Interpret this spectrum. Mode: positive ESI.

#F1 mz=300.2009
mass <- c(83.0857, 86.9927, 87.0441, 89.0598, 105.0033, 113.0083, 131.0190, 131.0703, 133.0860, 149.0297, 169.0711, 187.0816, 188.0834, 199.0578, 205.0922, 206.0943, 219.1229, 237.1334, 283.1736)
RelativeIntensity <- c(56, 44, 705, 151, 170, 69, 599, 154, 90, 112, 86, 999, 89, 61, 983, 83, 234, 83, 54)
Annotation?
Composition C12H30NO7+; not identified further. A better scan would help confirm this. Retention 1.0 min.

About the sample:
Source given for the study: environmental samples
Acquired on: Q Exactive
Preparation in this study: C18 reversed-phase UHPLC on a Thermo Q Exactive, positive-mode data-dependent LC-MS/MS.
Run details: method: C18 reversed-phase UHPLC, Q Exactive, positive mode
Data set: EMP 500 Metabolomics
